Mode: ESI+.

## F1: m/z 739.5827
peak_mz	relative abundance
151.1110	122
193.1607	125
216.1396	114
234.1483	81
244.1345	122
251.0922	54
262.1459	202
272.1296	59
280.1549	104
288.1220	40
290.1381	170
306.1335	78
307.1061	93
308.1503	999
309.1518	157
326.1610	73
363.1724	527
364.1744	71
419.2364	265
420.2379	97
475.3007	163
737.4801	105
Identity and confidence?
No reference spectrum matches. Candidate ion formulas, none certain: C42H79N2O8+, score 0.34. Observed at 9.4 min.

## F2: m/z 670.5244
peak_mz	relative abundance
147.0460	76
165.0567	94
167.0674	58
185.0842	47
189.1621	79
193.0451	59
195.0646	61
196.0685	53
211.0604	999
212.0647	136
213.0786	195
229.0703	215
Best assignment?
Ion C38H72NO8+, likely [M+NH4]+ of C38H68O8; structure open. A better scan would help confirm this. Observed at 9.4 min.
Structure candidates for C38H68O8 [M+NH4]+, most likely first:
CCCCCCCCCCCCC(O)C1CCC(C(O)CCCC2OC(C)(C)OC2CCCCCC(O)CC2=CC(C)OC2=O)O1: 0.15
CCCCCCCCCCCCC(O)C1CCC(C(O)CCC2CC(CCCCCC(O)CC3=CC(C)OC3=O)OC(C)(C)O2)O1: 0.09
CCCCCCCCCCCCC1OC(C)(C)OC1CCC(O)C1CCC(CC(O)CCCCCC(O)CC2=CC(C)OC2=O)O1: 0.07
CCCCCCCCCCCCC(O)C1CCC(C(O)CCC(O)C2CCC(CCCCCCC(O)CC3=CC(C)OC3=O)O2)O1: 0.04
something else: 0.65
Annotated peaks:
229.0703 C10H13O6+
213.0786 C13H11NO2+•
211.0604 C10H11O5+
195.0646 C10H11O4+

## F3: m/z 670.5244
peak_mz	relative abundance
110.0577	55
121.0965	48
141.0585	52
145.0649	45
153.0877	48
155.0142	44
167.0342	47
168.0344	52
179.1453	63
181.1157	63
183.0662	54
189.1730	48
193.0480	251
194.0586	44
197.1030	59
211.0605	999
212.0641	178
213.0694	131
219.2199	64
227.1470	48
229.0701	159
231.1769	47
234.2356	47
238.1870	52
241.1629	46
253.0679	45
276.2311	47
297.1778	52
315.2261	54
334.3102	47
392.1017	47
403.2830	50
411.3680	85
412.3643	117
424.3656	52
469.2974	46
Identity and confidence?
Ion C38H72NO8+, likely [M+NH4]+ of C38H68O8; structure open. A better scan would help confirm this. Observed at 9.4 min.
Structure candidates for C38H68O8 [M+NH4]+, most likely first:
CCCCCCCCCCCCC(O)C1CCC(C(O)CCCC2OC(C)(C)OC2CCCCCC(O)CC2=CC(C)OC2=O)O1: 0.15
CCCCCCCCCCCCC(O)C1CCC(C(O)CCC2CC(CCCCCC(O)CC3=CC(C)OC3=O)OC(C)(C)O2)O1: 0.09
CCCCCCCCCCCCC1OC(C)(C)OC1CCC(O)C1CCC(CC(O)CCCCCC(O)CC2=CC(C)OC2=O)O1: 0.07
CCCCCCCCCCCCC(O)C1CCC(C(O)CCC(O)C2CCC(CCCCCCC(O)CC3=CC(C)OC3=O)O2)O1: 0.04
something else: 0.65
Annotated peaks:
334.3102 C22H40NO+
276.2311 C18H30NO+
229.0701 C10H13O6+
213.0694 C17H9+
211.0605 C10H11O5+
167.0342 C8H7O4+
145.0649 C10H9O+

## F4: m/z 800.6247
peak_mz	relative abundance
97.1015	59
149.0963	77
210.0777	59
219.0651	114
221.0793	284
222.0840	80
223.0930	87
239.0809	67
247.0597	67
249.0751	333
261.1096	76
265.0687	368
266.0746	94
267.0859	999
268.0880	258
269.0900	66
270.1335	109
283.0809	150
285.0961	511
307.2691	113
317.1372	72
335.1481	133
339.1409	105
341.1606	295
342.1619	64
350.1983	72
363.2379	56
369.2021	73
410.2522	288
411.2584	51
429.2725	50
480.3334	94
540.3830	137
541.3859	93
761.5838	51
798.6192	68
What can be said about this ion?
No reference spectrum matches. No confident formula. By mass alone: 149.0963 C10H13O+, 97.1015 C7H13+. Observed at 9.8 min.

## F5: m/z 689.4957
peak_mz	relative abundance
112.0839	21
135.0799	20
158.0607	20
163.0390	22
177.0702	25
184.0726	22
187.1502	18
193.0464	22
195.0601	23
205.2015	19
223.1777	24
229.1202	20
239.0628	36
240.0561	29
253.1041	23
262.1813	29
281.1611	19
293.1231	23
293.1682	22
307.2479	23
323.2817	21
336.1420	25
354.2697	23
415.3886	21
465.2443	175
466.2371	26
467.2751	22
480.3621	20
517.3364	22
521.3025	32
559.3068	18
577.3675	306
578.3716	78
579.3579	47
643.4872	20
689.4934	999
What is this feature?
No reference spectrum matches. No confident formula. Observed at 9.9 min.

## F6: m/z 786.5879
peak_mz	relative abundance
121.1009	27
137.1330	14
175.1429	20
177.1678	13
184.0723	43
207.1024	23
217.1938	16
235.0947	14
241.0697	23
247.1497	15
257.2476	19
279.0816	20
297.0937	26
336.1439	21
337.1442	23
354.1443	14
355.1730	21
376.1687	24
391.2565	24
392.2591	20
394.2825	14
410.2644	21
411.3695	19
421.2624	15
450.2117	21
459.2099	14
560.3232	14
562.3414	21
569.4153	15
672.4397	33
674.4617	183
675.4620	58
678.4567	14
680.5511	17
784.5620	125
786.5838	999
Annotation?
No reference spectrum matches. No confident formula. By mass alone: 137.1330 C10H17+, 121.1009 C9H13+. Observed at 9.9 min.

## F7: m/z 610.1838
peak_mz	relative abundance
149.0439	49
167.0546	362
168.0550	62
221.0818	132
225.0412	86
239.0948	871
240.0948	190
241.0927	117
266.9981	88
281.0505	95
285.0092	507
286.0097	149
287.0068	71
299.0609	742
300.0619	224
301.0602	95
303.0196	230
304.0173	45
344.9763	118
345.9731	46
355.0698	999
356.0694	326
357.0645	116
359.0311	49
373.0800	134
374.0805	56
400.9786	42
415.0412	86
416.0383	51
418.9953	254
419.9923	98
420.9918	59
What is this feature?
Likely siloxane background ion. Observed at 10.1 min.

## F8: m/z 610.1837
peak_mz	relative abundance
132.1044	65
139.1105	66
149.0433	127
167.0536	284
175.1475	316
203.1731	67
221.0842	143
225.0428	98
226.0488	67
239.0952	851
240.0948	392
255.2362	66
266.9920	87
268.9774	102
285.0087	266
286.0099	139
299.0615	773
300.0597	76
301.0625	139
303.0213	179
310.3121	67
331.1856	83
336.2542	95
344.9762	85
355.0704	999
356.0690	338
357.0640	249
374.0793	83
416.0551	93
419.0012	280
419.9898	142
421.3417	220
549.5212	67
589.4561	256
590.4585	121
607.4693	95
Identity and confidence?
Likely siloxane background ion. A better scan would help confirm this. Observed at 10.1 min.

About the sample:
Species: Atta texana
Instrument: maXis
Material: fungus garden
Method: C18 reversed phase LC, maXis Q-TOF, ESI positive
Extract: dichloromethane-methanol (2:1)
Setting: fungus garden layer B
Dataset: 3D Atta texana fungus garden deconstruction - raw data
